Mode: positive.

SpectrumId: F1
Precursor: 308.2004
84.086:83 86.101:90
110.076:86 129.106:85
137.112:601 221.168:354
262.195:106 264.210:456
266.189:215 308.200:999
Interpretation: Best ion formula, uncertain: C16H26N3O3+. A better scan would help confirm this. Retention 155 s.

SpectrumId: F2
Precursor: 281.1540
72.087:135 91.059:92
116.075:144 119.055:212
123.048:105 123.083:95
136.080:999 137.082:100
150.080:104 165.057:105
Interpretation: C14H21N2O4+; most likely C14H20N2O4 as [M+H]+. No structure assigned. Much of the strong signal is not assigned to this ion. Retention 92 s.

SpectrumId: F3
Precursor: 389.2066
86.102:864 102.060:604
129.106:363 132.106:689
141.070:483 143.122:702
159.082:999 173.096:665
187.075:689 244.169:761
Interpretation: C16H29N4O7+; most likely C16H28N4O7 as [M+H]+. No structure assigned. A better scan would help confirm this. Retention 161 s.
Structure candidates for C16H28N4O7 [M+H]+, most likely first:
  Gln-Glu-Ile, CCC(C)C(NC(=O)C(CCC(=O)O)NC(=O)C(N)CCC(N)=O)C(=O)O 0.05
  Gln-Glu-Leu, CC(C)CC(NC(=O)C(CCC(=O)O)NC(=O)C(N)CCC(N)=O)C(=O)O 0.04
  Glu-Gln-Leu, CC(C)CC(NC(=O)C(CCC(N)=O)NC(=O)C(N)CCC(=O)O)C(=O)O 0.03
  none of these 0.88
Annotated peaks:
  141.070: C11H9+
  159.082: C11H11O+
  173.096: C12H13O+

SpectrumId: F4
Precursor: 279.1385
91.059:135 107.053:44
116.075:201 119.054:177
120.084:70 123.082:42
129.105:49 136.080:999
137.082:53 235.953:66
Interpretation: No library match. Ranked ion formulas (unconfirmed): C11H23N2O4S+ (60% of fragment height). Retention 103 s.

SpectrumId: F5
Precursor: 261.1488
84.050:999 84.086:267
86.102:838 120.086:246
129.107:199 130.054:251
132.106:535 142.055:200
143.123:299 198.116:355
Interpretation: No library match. No formula scored well. Mass differences fit C5H7NO3 to 132.106, C5H8O4 to 129.107. Retention 143 s.

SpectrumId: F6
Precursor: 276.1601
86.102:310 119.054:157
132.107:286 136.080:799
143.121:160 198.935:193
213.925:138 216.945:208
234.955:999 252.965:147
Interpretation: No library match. No formula scored well. Retention 97 s.

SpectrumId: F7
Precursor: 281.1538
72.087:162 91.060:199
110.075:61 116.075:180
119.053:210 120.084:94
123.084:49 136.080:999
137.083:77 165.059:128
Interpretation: C14H21N2O4+; most likely C14H20N2O4 as [M+H]+. No structure assigned. Much of the strong signal is not assigned to this ion. Retention 99 s.

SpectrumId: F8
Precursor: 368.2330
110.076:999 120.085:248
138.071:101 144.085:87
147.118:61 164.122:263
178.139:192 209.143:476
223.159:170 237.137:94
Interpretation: C17H30N5O4+; most likely C17H29N5O4 as [M+H]+. No structure assigned. Much of the strong signal is not assigned to this ion. Retention 149 s.

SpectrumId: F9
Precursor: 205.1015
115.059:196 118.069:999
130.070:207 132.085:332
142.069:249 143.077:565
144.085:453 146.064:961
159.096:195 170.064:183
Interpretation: C11H13N2O2+; most likely C11H12N2O2 as [M+H]+. No structure assigned. Much of the strong signal is not assigned to this ion. Retention 109 s.

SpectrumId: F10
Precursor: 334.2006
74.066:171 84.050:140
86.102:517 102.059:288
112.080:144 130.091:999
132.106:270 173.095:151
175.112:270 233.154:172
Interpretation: Best ion formula, uncertain: C14H28N3O6+. This ion alone may not settle the call. Much of the strong signal is not assigned to this ion. Retention 154 s.

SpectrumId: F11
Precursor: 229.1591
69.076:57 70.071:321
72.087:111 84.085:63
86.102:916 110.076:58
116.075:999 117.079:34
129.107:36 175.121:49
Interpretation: Best ion formula, uncertain: C16H21O+. Possibly formed in the source. Much of the strong signal is not assigned to this ion. Retention 143 s.

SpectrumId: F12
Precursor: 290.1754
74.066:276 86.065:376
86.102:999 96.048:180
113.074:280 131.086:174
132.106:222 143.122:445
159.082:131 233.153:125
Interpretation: Best ion formula, uncertain: C12H24N3O5+. A better scan would help confirm this. Much of the strong signal is not assigned to this ion. Retention 94 s.

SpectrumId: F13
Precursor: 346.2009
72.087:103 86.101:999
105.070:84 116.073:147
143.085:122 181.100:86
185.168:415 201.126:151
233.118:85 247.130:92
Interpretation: Best ion formula, uncertain: C15H28N3O6+. Much of the strong signal is not assigned to this ion. Retention 104 s.

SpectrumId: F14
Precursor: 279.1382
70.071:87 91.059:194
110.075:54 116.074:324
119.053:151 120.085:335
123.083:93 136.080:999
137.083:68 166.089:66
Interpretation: Best ion formula, uncertain: C14H19N2O4+. A better scan would help confirm this. Much of the strong signal is not assigned to this ion. Retention 133 s.

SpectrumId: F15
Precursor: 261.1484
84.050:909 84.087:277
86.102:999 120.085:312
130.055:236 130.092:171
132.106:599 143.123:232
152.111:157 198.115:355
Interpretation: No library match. No formula scored well. Mass differences fit C5H7NO3 to 132.106. Retention 142 s.

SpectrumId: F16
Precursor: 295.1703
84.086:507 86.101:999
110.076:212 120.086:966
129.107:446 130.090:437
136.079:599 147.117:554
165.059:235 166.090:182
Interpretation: Best ion formula, uncertain: C15H23N2O4+. A better scan would help confirm this. Much of the strong signal is not assigned to this ion. Retention 155 s.

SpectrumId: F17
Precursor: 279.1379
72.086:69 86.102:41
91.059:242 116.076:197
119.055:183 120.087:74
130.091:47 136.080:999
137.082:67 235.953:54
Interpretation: Best ion formula, uncertain: C14H19N2O4+. A better scan would help confirm this. Much of the strong signal is not assigned to this ion. Retention 101 s.

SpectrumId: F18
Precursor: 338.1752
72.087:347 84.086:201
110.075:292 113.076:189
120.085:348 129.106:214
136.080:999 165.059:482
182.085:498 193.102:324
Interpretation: Best ion formula, uncertain: C16H24N3O5+. Much of the strong signal is not assigned to this ion. Retention 160 s.

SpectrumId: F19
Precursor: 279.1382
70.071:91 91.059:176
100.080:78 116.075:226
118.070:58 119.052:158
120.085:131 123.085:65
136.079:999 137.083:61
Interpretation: Best ion formula, uncertain: C14H19N2O4+. A better scan would help confirm this. Much of the strong signal is not assigned to this ion. Retention 115 s.

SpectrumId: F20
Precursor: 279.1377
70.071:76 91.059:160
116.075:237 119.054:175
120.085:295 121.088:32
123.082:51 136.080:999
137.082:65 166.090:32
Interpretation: Best ion formula, uncertain: C14H19N2O4+. A better scan would help confirm this. Much of the strong signal is not assigned to this ion. Retention 135 s.

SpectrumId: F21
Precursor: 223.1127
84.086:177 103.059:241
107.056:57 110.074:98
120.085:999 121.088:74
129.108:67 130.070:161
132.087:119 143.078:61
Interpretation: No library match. Ranked ion formulas (unconfirmed): C8H19N2O3S+ (57% of fragment height). Retention 75 s.

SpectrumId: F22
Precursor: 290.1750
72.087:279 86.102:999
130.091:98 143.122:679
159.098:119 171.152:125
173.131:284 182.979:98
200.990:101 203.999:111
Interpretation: Best ion formula, uncertain: C12H24N3O5+. A better scan would help confirm this. Much of the strong signal is not assigned to this ion. Retention 77 s.

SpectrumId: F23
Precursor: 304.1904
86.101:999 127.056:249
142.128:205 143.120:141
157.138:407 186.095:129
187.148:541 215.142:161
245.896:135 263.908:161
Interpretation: C13H26N3O5+; most likely C13H25N3O5 as [M+H]+. No structure assigned. Much of the strong signal is not assigned to this ion. Retention 78 s.

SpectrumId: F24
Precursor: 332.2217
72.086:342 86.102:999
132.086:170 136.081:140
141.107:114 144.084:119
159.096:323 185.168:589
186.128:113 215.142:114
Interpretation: Best ion formula, uncertain: C15H30N3O5+. This ion alone may not settle the call. Much of the strong signal is not assigned to this ion. Retention 138 s.

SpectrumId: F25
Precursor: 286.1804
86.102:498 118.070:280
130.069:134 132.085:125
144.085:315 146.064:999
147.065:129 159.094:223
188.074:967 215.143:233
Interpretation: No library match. No formula scored well. Retention 86 s.

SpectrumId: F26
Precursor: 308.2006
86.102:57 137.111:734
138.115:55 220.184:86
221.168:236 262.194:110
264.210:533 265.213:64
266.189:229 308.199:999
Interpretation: C16H26N3O3+; most likely C16H25N3O3 as [M+H]+. No structure assigned. A better scan would help confirm this. Retention 156 s.
Annotated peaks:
  221.168: C13H21N2O+ loss of C3H5NO2
  262.194: C15H24N3O+ loss of CH2O2
  264.210: C15H26N3O+ loss of CO2
  266.189: C14H24N3O2+ loss of C2H2O
  308.199: C16H26N3O3+ precursor

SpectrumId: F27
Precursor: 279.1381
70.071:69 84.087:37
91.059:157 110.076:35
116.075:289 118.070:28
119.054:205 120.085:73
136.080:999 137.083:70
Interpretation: Best ion formula, uncertain: C14H19N2O4+. A better scan would help confirm this. Much of the strong signal is not assigned to this ion. Retention 142 s.

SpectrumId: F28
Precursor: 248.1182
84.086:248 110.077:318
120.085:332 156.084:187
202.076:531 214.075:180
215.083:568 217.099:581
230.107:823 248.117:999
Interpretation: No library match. No formula scored well. Mass differences fit H2O to 230.107, C2H6O to 202.076. Retention 160 s.

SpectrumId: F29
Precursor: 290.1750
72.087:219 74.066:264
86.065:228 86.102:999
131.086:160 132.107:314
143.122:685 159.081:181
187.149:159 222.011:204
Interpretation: Best ion formula, uncertain: C12H24N3O5+. A better scan would help confirm this. Much of the strong signal is not assigned to this ion. Retention 93 s.

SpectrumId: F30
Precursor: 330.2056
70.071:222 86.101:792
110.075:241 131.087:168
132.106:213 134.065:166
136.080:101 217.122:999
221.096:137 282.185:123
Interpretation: Best ion formula, uncertain: C15H28N3O5+. Much of the strong signal is not assigned to this ion. Retention 160 s.

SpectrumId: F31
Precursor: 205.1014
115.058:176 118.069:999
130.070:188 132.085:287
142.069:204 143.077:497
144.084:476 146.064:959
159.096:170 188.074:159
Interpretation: C11H13N2O2+; most likely C11H12N2O2 as [M+H]+. No structure assigned. Much of the strong signal is not assigned to this ion. Retention 104 s.

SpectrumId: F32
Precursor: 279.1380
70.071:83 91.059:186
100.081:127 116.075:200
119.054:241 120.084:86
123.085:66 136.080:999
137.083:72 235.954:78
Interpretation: Best ion formula, uncertain: C14H19N2O4+. A better scan would help confirm this. Much of the strong signal is not assigned to this ion. Retention 114 s.

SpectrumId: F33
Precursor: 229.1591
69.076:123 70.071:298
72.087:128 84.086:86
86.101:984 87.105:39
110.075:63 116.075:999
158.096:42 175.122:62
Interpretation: Best ion formula, uncertain: C16H21O+. Possibly formed in the source. Much of the strong signal is not assigned to this ion. Retention 141 s.

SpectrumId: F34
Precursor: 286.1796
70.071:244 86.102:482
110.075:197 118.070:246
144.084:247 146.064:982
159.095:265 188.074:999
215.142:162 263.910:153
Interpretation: Best ion formula, uncertain: C13H24N3O4+. This ion alone may not settle the call. Much of the strong signal is not assigned to this ion. Retention 81 s.

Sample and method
Species: Mus musculus
Acquired on: impact
Preparation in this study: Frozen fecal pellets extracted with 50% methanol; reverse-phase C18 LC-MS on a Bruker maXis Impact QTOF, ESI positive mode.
Latitude and longitude as deposited: 32.84 N, 117.26 W
Infection phase: post
Health: Chagas disease (infected)
Extract: 50% methanol
Treatment: Trypanosoma cruzi infection (CL+Luc)
Time: day 17 post-infection
Method: LC-MS C18 positive ESI, maXis Impact
Material: feces
